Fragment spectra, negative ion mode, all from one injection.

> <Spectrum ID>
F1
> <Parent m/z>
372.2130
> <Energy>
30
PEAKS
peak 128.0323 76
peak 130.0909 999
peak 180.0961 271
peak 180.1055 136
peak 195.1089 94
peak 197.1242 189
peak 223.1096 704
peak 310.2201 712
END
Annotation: Ion formula probably C17H30N3O6-. Some main peaks are unassigned, so the spectrum may be mixed. tR 302 s.

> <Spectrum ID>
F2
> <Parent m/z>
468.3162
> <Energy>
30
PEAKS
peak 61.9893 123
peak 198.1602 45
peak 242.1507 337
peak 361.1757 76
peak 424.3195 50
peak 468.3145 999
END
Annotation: No confident formula. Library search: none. The spectrum may be mixed. tR 307 s.

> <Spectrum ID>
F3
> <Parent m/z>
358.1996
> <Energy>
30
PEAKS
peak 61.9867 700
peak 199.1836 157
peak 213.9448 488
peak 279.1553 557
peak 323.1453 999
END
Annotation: Composition C16H28N3O6-; not identified further. This scan alone may not settle the call. Some main peaks are unassigned, so the spectrum may be mixed. tR 297 s.

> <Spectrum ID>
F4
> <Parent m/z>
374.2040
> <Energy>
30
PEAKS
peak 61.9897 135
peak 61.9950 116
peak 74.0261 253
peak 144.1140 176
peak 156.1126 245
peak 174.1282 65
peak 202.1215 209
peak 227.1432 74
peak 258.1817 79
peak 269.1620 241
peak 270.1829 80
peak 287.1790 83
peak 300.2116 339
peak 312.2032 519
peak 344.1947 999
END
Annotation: Precursor loses CH2O to 344.1947. Small ions: 74.0261 C2H4NO2-. No confident formula. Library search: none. tR 317 s.

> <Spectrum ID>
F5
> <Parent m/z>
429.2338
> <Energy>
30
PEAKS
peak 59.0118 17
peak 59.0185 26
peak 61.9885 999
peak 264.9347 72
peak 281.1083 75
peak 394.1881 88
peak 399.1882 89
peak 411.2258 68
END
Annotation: Ranked ion formulas (unconfirmed): C19H33N4O7-, score 0.32. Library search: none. The spectrum may be mixed. tR 309 s.

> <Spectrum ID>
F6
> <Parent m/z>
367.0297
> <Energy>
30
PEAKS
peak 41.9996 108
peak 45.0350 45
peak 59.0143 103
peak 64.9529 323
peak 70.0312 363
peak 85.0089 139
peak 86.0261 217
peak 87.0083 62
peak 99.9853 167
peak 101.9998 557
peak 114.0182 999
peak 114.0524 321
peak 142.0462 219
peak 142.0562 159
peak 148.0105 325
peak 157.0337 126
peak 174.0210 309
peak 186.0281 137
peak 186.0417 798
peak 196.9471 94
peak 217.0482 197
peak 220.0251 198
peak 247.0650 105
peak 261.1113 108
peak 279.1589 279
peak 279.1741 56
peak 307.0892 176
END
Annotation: Small ions: 114.0182 C4H4NO3-, 87.0083 C3H3O3-, 86.0261 C3H4NO2-, 70.0312 C3H4NO-, 59.0143 C2H3O2-. No confident formula. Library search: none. tR 295 s.

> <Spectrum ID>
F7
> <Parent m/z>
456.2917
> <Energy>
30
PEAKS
peak 61.9889 39
peak 126.0197 28 C5H4NO3-
peak 130.0930 149
peak 145.0978 60 C6H13N2O2-
peak 172.1208 115 C6H14N5O-
peak 325.1903 90
peak 395.2751 99 C19H35N6O3- (loss of CH3NO2)
peak 412.2007 51
peak 412.3261 101
peak 414.2689 102 C19H36N5O5- (loss of CH2N2)
peak 439.2705 536 C20H35N6O5- (loss of NH3)
peak 456.2982 999 precursor
END
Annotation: Ion formula probably C20H38N7O5-. This scan alone may not settle the call. Estimated probability 0.77. tR 298 s.

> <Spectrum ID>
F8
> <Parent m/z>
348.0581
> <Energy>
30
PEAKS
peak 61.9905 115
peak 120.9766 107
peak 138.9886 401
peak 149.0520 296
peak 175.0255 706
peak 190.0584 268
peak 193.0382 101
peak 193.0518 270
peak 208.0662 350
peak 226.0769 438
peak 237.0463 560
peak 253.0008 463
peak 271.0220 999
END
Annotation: Ranked ion formulas (unconfirmed): C11H15N3O8P-, score 0.22. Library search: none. tR 319 s.

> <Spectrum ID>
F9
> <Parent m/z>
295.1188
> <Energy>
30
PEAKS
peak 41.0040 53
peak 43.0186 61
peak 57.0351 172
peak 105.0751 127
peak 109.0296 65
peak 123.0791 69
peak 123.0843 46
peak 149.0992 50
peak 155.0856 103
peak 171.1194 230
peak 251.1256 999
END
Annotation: Ion formula probably C15H19O6-. This scan alone may not settle the call. tR 297 s.

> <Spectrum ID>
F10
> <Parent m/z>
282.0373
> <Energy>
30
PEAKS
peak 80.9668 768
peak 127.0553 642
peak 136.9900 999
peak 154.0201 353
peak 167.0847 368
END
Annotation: Ion formula probably C9H13ClNO7-. Another ion of the same compound would help confirm this. The spectrum may be mixed. tR 320 s.

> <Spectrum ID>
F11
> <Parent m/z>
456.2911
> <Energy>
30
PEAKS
peak 116.0698 261
peak 130.0857 414
peak 171.0725 316
peak 227.1402 729 C11H19N2O3-
peak 256.2126 194 C12H26N5O-
peak 355.9989 456
peak 412.1996 246
peak 426.2304 999
END
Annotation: Ion formula probably C20H38N7O5-. This scan alone may not settle the call. Estimated probability 0.77. tR 296 s.

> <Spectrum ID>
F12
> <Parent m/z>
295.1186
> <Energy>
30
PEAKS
peak 41.0020 32
peak 43.0202 256 C2H3O-
peak 57.0341 429 C3H5O-
peak 59.0141 136 C2H3O2-
peak 83.0492 138 C5H7O-
peak 105.0737 90
peak 107.0525 196
peak 109.0267 79
peak 110.0312 79
peak 111.0064 80
peak 120.9844 194
peak 121.0631 55
peak 123.0851 168
peak 135.0799 88 C9H11O-
peak 145.1064 152
peak 147.0773 122
peak 148.0875 184
peak 149.0928 123
peak 163.1080 129
peak 171.1147 563
peak 173.0938 199
peak 181.1204 136
peak 189.0336 104
peak 215.1087 111 C14H15O2- (loss of CH4O4)
peak 251.1298 999 C14H19O4- (loss of CO2)
END
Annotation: Ion formula probably C15H19O6-. This scan alone may not settle the call. Estimated probability 0.88. tR 296 s.

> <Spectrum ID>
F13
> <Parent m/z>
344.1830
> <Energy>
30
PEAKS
peak 61.9877 366
peak 130.0857 353 C6H12NO2-
peak 152.0645 255
peak 309.1476 999 C15H21N2O5- (loss of H2O + NH3)
END
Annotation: Composition C15H26N3O6-; not identified further. This scan alone may not settle the call. Estimated probability 0.97. tR 315 s.

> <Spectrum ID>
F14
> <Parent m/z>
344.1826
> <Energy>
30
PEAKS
peak 100.9764 440
peak 130.0886 999 C6H12NO2-
peak 152.0672 270 C3H10N3O4-
peak 265.1599 357
END
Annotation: Likely formula C15H27N3O6 ([M-H]-, ion C15H26N3O6-). This scan alone may not settle the call. Estimated probability 0.92. tR 314 s.
Ranked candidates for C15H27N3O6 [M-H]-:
9% Asp-Val-Leu, CC(C)CC(NC(=O)C(NC(=O)C(N)CC(=O)O)C(C)C)C(=O)O
6% Asp-Val-Ile, CCC(C)C(NC(=O)C(NC(=O)C(N)CC(=O)O)C(C)C)C(=O)O
85% something else

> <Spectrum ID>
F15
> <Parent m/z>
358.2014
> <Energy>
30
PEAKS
peak 59.0156 123 C2H3O2-
peak 61.9882 592
peak 113.0367 145 C4H5N2O2-
peak 114.0168 195
peak 130.0875 780 C6H12NO2-
peak 138.0936 616 C8H12NO-
peak 148.0437 222
peak 166.0835 999 C4H12N3O4-
peak 199.1846 257
peak 225.1655 103
peak 231.9015 312
peak 235.1784 629
peak 243.1709 782 C12H23N2O3-
peak 257.9923 73
peak 258.9151 73
peak 261.1558 184
peak 261.1712 221 C13H25O5- (loss of C3H3N3O)
peak 269.9108 225
peak 279.1603 343
peak 279.1713 571 C15H23N2O3- (loss of CH5NO3)
peak 323.1641 860 C16H23N2O5- (loss of H2O + NH3)
peak 323.1741 164
END
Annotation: Composition C16H28N3O6-; not identified further. This scan alone may not settle the call. Estimated probability 0.90. tR 301 s.

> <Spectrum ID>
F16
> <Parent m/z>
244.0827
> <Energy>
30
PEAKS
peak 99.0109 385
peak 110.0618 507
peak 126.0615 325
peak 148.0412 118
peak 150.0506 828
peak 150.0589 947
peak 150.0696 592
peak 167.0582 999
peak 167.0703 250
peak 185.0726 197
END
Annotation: Composition C10H14NO6-; not identified further. This scan alone may not settle the call. Some main peaks are unassigned, so the spectrum may be mixed. tR 322 s.

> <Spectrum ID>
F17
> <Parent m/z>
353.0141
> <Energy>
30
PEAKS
peak 59.0129 530 C2H3O2-
peak 61.0205 154
peak 114.0179 999 C4H4NO3-
peak 128.0379 557
peak 172.0247 258
END
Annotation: Likely formula C10H14N2O8S2 ([M-H]-, ion C10H13N2O8S2-). Class: Carboxylic acids and derivatives. This scan alone may not settle the call. Estimated probability 0.86. tR 316 s.

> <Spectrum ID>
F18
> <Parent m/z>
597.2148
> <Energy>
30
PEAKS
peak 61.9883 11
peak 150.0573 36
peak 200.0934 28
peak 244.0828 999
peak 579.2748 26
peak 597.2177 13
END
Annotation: Ranked ion formulas (unconfirmed): C23H37N2O16-, score 0.16. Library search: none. tR 318 s.

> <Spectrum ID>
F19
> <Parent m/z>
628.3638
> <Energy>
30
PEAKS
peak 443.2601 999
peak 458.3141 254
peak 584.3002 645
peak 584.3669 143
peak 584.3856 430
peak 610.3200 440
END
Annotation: Ranked ion formulas (unconfirmed): C32H55NO9P-, score 0.19. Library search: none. tR 311 s.

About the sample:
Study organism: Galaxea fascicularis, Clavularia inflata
Instrument: ABI Sciex 6600 TripleTOF
Study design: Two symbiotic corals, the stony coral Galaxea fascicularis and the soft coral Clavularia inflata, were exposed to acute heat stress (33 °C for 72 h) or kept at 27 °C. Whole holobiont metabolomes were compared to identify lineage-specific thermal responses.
Material: whole coral holobiont
Time: 72 h
Method: HILIC, negative mode
Treatment: control (27 °C)
Study: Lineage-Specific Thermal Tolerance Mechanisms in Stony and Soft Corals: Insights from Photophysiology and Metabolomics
